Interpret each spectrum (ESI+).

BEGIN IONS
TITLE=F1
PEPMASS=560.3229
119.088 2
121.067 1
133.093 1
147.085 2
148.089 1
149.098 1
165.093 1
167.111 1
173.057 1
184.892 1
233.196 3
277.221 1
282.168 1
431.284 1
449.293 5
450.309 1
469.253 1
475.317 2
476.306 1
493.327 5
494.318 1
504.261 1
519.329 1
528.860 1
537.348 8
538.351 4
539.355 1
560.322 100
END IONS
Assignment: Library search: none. Formula: undetermined. Neutral losses: C4H8 to 504.261, C5H7NO3 to 431.284. Small ions: 121.067 C8H9O+. RT 9.1 min.

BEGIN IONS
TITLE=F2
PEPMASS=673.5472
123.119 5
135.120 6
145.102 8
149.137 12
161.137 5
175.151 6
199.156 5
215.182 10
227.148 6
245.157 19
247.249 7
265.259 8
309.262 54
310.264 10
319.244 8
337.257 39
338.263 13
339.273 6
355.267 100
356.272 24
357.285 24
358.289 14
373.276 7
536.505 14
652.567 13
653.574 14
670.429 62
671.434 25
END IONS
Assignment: Tentatively CCCCCCCCC=CCCCCCCCC(=O)OC1CCC2(C)C(C1)CC(O)C1C2CC(O)C2(C)C(C(C)CCC(=O)O)CCC12 or a related isomer (C42H72O6, [M+H]+). Likely class: Steroids and steroid derivatives. A better scan would help confirm this. RT 9.4 min.

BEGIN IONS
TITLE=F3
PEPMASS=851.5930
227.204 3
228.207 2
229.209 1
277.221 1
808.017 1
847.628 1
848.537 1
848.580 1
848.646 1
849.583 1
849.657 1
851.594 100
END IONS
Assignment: Best ion formula, uncertain: C46H84NaO12+. This ion alone may not settle the call. RT 9.4 min.

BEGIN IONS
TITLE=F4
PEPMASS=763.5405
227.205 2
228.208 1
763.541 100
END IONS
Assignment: Best ion formula, uncertain: C42H76NaO10+. This ion alone may not settle the call. RT 9.5 min.

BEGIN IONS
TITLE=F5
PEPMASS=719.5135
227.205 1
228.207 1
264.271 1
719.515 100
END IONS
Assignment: Best ion formula, uncertain: C40H72NaO9+. This ion alone may not settle the call. RT 9.5 min.

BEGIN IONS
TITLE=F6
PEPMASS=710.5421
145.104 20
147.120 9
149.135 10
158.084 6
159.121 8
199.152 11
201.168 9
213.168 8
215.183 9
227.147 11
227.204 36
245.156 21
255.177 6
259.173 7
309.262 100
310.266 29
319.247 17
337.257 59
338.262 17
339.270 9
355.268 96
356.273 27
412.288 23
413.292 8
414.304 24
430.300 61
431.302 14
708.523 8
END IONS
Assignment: Likely formula C44H71NO6 ([M+H]+, ion C44H72NO6+). A better scan would help confirm this. RT 9.6 min.
Structure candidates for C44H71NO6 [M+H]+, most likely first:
  CCCCCC=CCC=CCCCCCCCC(=O)OC1CCC2(C)C(CCC3C2CC(=O)C2(C)C(C(C)CCC(=O)NCC(=O)O)CCC32)C1 (in silico), p=15%
  not listed, p=85%

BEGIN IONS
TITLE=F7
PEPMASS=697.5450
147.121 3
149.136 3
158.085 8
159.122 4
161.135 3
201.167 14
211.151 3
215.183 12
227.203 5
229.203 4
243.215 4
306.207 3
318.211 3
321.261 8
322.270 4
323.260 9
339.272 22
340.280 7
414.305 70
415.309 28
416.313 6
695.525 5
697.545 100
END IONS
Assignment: Best ion formula, uncertain: C42H74NaO6+. A better scan would help confirm this. RT 9.6 min.

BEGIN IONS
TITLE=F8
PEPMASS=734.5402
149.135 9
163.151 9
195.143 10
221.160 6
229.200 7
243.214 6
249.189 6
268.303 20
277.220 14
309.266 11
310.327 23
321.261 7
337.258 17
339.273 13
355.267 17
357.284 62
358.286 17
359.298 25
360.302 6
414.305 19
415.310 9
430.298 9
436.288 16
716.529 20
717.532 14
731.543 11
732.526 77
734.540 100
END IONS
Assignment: Likely formula C44H73NO6 ([M+Na]+, ion C44H73NNaO6+). Likely class: Steroids and steroid derivatives. A better scan would help confirm this. RT 9.6 min.
Structure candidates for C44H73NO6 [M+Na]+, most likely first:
  CCCCCC=CCC=CCCCCCCCC(=O)OC1CCC2(C)C(CCC3C2CC(O)C2(C)C(C(C)CCC(=O)NCC(=O)O)CCC32)C1, p=39%
  not listed, p=61%

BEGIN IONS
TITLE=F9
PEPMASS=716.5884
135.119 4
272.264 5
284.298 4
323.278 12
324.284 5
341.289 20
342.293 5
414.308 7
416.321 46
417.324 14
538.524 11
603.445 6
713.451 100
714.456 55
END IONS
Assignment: Best ion formula, uncertain: C44H78NO6+. A better scan would help confirm this. Some main peaks are unassigned, so the spectrum may be mixed. RT 9.7 min.

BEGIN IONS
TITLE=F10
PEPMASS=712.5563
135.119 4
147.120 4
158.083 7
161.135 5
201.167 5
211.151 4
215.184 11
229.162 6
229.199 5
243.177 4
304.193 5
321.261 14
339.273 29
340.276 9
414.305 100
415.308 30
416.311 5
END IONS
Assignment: Fragments: 414.305 C26H40NO3+, 339.273 C24H35O+, 321.261 C24H33+, 304.193 C18H26NO3+, 229.162 C16H21O+, 158.083 C7H12NO3+. Tentatively CCCCCC=CCC=CCCCCCCCC(=O)OC1CCC2(C)C(CCC3C2CC(O)C2(C)C(C(C)CCC(=O)NCC(=O)O)CCC32)C1 or a related isomer (C44H73NO6, [M+H]+). Likely class: Steroids and steroid derivatives. RT 9.8 min.
Structure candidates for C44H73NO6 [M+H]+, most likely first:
  CCCCCC=CCC=CCCCCCCCC(=O)OC1CCC2(C)C(CCC3C2CC(O)C2(C)C(C(C)CCC(=O)NCC(=O)O)CCC32)C1, p=59%
  not listed, p=41%

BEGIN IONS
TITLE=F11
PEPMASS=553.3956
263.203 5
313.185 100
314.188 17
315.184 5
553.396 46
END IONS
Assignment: Likely formula C30H58O5S ([M+Na]+, ion C30H58NaO5S+). RT 9.8 min.
Structure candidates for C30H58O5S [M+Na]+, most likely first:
  Didodecyl 3,3'-sulphinylbispropionate, CCCCCCCCCCCCOC(=O)CC[S+]([O-])CCC(=O)OCCCCCCCCCCCC, p=37%
  not listed, p=63%

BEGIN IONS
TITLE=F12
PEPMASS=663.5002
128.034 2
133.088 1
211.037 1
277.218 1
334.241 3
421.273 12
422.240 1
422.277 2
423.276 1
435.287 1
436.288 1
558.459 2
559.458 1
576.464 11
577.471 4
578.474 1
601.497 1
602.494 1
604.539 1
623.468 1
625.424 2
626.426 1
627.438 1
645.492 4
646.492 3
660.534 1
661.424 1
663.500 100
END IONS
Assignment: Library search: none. Candidate ion formulas, none certain: C38H67N2O7+ (82% of fragment height). Neutral losses: H2O to 645.492. RT 9.8 min.

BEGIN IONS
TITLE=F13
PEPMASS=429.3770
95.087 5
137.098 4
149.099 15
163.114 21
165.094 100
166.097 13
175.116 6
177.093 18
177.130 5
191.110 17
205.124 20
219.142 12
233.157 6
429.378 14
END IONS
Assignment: Best ion formula, uncertain: C29H49O2+. A better scan would help confirm this. Some main peaks are unassigned, so the spectrum may be mixed. RT 9.9 min.

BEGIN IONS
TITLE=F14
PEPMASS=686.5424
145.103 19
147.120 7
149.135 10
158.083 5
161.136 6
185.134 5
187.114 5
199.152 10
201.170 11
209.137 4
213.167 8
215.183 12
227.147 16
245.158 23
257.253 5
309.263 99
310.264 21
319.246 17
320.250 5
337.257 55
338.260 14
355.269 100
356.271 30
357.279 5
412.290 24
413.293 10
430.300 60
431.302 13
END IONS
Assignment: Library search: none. Formula: undetermined. Small ions: 158.083 C7H12NO3+, 145.103 C11H13+. RT 9.9 min.

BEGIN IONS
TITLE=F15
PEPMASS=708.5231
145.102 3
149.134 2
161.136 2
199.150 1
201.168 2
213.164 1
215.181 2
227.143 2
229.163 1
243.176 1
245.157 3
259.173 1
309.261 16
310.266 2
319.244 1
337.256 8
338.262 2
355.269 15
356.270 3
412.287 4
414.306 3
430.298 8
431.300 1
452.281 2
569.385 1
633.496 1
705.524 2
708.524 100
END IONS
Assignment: Likely formula C42H71NO6 ([M+Na]+, ion C42H71NNaO6+). Likely class: Steroids and steroid derivatives. This ion alone may not settle the call. RT 9.9 min.

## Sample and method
Organism: Homo sapiens
MS platform: maXis
Preparation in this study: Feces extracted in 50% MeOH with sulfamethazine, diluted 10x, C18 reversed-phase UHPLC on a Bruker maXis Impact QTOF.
Sample metadata: method: C18 RP-UHPLC, Bruker maXis Impact; material: feces; extract: 50% methanol; treatment: with buffer; clinical group: HIV infection with opioid and methamphetamine addiction
Dataset: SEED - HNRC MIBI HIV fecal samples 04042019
Tags: CMI, SEED, HIV, fecal, Human
Repository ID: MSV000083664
